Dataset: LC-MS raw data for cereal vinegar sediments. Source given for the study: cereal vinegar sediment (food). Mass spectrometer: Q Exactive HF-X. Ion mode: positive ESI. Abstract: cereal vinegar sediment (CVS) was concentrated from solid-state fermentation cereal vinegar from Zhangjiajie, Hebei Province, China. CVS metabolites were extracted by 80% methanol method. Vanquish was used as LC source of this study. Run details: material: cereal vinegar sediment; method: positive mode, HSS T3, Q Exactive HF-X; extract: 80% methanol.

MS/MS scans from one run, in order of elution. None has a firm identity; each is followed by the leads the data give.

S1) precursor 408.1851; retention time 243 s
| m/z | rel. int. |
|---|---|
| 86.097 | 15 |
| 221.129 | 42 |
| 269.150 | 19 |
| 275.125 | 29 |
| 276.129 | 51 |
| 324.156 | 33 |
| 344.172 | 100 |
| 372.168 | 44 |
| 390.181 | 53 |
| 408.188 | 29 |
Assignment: Losses from the precursor: CH2O2 + H2O to 344.172. Low-mass fragments fit 86.097 C5H12N+.

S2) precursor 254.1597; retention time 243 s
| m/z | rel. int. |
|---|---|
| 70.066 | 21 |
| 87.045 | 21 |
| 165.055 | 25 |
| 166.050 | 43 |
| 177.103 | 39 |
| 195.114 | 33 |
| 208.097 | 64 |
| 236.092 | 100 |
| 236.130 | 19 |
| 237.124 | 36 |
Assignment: Ion formula probably C10H24NO6+. The call may need more than this one scan. Some main peaks are unassigned, so the spectrum may be mixed.

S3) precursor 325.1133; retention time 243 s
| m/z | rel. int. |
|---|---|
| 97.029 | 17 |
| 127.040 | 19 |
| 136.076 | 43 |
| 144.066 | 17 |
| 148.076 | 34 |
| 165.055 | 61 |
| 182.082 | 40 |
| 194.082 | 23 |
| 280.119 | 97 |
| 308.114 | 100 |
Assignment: Low-mass fragments fit 144.066 C6H10NO3+, 136.076 C8H10NO+, 127.040 C6H7O3+, 97.029 C5H5O2+.

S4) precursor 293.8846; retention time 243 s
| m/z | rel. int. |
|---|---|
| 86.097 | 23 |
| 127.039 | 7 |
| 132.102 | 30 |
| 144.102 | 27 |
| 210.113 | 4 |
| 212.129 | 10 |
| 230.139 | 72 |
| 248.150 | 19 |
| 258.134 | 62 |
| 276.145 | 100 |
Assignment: Low-mass fragments fit 86.097 C5H12N+.

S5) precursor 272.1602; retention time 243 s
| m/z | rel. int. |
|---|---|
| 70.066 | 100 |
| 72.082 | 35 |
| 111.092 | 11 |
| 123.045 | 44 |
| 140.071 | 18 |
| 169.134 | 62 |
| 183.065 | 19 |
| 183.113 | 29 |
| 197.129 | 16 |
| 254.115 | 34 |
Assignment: Losses from the precursor: C2H5NO2 to 197.129. Low-mass fragments fit 169.134 C9H17N2O+, 140.071 C7H10NO2+, 123.045 C7H7O2+, 111.092 C6H11N2+, 72.082 C4H10N+, 70.066 C4H8N+.

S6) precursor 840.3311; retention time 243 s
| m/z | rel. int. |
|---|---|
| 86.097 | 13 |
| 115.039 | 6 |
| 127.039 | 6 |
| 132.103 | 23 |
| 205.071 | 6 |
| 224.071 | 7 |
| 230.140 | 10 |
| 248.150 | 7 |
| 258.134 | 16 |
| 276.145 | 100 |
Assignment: Low-mass fragments fit 132.103 C6H14NO2+, 127.039 C6H7O3+, 115.039 C5H7O3+, 86.097 C5H12N+.

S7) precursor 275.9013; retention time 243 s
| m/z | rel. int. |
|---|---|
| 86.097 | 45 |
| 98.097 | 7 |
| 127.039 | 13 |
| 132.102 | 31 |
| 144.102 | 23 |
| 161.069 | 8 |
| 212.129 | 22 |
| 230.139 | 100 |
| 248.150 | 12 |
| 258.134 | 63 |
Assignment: Unknown.

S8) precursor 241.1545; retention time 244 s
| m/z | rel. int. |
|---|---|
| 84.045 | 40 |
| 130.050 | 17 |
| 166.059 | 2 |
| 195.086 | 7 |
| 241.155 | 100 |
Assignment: Low-mass fragments fit 130.050 C5H8NO3+, 84.045 C4H6NO+.

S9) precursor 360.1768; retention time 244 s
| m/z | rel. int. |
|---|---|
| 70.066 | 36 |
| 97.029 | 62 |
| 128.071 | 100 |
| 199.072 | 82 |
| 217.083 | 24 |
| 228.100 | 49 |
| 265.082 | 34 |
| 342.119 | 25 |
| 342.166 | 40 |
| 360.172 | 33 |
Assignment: Ion formula probably C15H26N3O7+. This ion alone may not settle the call. Estimated probability 0.75.
Peak assignments: 265.082 C12H13N2O5+ (C3H13NO2 lost) | 228.100 C9H14N3O4+ | 217.083 C8H13N2O5+ | 199.072 C8H11N2O4+ | 128.071 C6H10NO2+ | 97.029 C5H5O2+ | 70.066 C4H8N+

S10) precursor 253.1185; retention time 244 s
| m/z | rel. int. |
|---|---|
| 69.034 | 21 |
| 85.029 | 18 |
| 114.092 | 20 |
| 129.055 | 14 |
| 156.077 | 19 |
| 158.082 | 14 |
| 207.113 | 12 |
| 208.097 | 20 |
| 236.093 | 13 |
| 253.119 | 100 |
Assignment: Losses from the precursor: NH3 to 236.093, CH3NO to 208.097, CH2O2 to 207.113. Low-mass fragments fit 158.082 C7H12NO3+, 129.055 C6H9O3+, 114.092 C6H12NO+, 85.029 C4H5O2+.

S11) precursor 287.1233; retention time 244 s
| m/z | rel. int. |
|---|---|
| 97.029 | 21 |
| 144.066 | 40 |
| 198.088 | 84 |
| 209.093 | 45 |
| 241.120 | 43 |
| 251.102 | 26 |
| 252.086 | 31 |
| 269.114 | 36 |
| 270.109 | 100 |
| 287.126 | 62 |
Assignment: Ion formula probably C12H19N2O6+. Estimated probability 0.68.
Peak assignments: 287.126 C12H19N2O6+ precursor | 269.114 C12H17N2O5+ (H2O lost) | 241.120 C11H17N2O4+ (CH2O2 lost) | 209.093 C10H13N2O3+ (C2H6O3 lost) | 144.066 C6H10NO3+ | 97.029 C5H5O2+
Candidates for C12H18N2O6 [M+H]+, with the chance of each: COC(=O)C1COCCN1C(=O)N1CCCC1C(=O)O: 13% | C=CC(=O)NCC1OC(O)C(NC(=O)C=C)C(O)C1O: 5% | CN1CCC2OC3(O)C(=O)N(C)CCC3OC2(O)C1=O: 3% | something else: 79%

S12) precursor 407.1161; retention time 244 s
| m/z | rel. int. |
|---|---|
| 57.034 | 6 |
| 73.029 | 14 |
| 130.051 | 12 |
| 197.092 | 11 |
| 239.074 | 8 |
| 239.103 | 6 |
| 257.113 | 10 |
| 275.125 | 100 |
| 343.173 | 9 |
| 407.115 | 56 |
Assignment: Low-mass fragments fit 130.051 C5H8NO3+, 73.029 C3H5O2+.

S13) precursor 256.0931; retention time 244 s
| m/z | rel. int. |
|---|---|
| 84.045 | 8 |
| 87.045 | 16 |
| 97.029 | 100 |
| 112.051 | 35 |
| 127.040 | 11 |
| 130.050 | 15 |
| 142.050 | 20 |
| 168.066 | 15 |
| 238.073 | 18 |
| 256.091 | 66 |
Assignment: Low-mass fragments fit 168.066 C8H10NO3+, 142.050 C6H8NO3+, 130.050 C5H8NO3+, 127.040 C6H7O3+, 112.051 C4H6N3O+, 97.029 C5H5O2+, 87.045 C4H7O2+, 84.045 C4H6NO+. Ranked ion formulas (unconfirmed): C10H14N3O5+ 0.16.

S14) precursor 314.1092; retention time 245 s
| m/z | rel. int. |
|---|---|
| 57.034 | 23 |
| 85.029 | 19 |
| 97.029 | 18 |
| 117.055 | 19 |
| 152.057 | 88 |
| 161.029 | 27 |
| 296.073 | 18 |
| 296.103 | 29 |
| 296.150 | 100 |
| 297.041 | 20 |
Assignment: Losses from the precursor: C6H10O5 to 152.057. Low-mass fragments fit 117.055 C5H9O3+, 97.029 C5H5O2+, 85.029 C4H5O2+.

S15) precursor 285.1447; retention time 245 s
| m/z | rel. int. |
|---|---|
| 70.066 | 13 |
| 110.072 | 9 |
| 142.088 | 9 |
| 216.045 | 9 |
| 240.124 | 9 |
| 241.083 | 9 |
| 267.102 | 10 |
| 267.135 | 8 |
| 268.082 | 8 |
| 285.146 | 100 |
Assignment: Ion formula probably C13H21N2O5+. This ion alone may not settle the call. Estimated probability 0.74.
Peak assignments: 285.146 C13H21N2O5+ precursor | 267.135 C13H19N2O4+ (H2O lost) | 241.083 C10H13N2O5+ (C3H8 lost) | 240.124 C12H18NO4+ (CH3NO lost) | 142.088 C7H12NO2+ | 70.066 C4H8N+
